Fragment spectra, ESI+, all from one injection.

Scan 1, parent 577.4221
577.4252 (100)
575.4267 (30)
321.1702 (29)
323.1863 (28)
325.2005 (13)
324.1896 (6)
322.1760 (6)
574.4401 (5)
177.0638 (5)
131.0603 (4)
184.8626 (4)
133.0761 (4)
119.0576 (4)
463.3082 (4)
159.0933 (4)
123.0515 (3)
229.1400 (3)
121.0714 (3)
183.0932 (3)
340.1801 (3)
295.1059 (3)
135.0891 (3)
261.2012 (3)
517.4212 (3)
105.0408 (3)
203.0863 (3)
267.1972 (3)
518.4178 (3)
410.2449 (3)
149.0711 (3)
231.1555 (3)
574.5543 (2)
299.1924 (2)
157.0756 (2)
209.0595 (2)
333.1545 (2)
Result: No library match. No confident formula. Small ions: 157.0756 C10H9N2+, 133.0761 C8H9N2+, 131.0603 C8H7N2+. Retention time: 10.3 min.

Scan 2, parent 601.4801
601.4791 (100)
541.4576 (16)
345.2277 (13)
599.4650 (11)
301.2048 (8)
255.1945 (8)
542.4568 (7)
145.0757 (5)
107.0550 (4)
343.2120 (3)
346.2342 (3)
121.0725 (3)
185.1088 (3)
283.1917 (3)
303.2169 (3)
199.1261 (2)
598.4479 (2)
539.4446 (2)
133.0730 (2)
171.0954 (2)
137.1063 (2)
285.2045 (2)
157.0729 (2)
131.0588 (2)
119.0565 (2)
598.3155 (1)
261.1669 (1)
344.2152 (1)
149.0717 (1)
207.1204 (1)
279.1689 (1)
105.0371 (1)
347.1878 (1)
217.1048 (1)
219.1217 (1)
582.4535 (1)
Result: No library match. No confident formula. Mass differences fit C2H4O2 to 541.4576. Small ions: 145.0757 C9H9N2+. Retention time: 10.5 min.

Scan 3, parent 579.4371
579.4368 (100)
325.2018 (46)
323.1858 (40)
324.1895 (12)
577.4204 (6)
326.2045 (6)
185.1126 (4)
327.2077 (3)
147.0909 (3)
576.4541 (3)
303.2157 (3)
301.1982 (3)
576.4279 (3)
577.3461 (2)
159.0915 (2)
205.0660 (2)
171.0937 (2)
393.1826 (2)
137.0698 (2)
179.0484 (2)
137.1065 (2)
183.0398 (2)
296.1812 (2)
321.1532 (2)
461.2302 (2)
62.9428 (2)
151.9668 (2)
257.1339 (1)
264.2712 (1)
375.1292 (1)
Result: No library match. Candidate ion formulas, none certain: C33H59N2O6+, score 0.20. Retention time: 10.6 min.

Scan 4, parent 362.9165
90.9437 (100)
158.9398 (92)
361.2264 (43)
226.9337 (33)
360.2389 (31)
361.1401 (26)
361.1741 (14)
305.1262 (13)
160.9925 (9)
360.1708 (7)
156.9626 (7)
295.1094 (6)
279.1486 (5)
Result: Reads as inorganic or metal-containing ion. Retention time: 11.5 min.

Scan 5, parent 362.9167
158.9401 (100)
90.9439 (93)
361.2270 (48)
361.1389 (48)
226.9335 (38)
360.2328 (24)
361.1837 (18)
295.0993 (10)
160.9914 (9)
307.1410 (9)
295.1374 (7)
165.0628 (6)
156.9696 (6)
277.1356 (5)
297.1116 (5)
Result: Reads as inorganic or metal-containing ion. Retention time: 11.6 min.

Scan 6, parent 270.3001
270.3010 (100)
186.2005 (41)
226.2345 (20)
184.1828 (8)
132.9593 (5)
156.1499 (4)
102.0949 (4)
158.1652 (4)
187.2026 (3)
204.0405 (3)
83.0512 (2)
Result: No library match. No confident formula. Retention time: 11.9 min.

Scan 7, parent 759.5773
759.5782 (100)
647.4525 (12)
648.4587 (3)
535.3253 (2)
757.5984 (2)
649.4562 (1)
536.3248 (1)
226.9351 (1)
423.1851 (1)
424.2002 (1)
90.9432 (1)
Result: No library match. Candidate ion formulas, none certain: C46H79O8+, score 0.39. Retention time: 12.0 min.

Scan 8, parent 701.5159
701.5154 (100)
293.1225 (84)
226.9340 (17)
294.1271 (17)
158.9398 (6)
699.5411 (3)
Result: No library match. Candidate ion formulas, none certain: C38H75N2O5P2+, score 0.11. Retention time: 12.0 min.

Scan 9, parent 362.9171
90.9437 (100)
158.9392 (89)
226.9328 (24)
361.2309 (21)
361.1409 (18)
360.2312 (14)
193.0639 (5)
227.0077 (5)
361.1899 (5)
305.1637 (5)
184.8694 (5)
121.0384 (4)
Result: Reads as inorganic or metal-containing ion. Retention time: 12.1 min.

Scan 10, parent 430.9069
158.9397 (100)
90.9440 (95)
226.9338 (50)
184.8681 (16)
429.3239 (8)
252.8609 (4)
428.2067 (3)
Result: Reads as inorganic or metal-containing ion. Retention time: 12.1 min.

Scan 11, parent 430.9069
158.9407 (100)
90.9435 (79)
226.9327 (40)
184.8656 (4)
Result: Reads as inorganic or metal-containing ion. Retention time: 12.2 min.

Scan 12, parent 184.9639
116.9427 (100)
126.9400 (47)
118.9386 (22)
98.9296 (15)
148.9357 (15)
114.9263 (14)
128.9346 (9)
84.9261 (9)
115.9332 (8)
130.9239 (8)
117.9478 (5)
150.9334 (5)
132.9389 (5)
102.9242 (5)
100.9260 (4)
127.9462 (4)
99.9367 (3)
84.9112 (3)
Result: Reads as inorganic or metal-containing ion. Retention time: 12.3 min.

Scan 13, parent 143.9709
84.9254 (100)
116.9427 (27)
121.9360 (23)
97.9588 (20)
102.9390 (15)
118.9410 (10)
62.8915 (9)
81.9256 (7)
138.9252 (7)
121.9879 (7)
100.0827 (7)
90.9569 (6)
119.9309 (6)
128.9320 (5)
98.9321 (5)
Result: Reads as inorganic or metal-containing ion. Retention time: 12.3 min.

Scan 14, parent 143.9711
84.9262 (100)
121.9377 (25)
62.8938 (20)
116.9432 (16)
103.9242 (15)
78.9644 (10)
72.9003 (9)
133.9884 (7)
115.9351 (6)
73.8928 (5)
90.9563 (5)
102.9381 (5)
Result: Reads as inorganic or metal-containing ion. Retention time: 12.3 min.

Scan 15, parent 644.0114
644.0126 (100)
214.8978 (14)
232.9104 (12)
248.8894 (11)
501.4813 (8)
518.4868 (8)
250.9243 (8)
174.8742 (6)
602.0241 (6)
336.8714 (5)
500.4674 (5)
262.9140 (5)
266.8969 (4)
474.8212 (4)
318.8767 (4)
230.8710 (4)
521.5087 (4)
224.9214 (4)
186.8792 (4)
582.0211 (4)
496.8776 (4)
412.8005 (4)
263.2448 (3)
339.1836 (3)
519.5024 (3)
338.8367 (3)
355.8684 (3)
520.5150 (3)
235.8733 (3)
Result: Reads as inorganic or metal-containing ion. Retention time: 12.4 min.

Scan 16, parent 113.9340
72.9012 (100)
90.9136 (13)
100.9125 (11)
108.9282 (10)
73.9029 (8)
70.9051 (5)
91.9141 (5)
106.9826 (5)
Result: Reads as inorganic or metal-containing ion. Retention time: 12.4 min.

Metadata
Sample origin: Lobophytum sp.
Acquired on: maXis
Study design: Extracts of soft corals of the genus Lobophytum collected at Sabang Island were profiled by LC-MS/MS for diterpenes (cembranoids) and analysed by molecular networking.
Sample metadata: material: soft coral extract
Data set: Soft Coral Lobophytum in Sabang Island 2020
Keywords: Soft Coral, Diterpene, Cembranoids
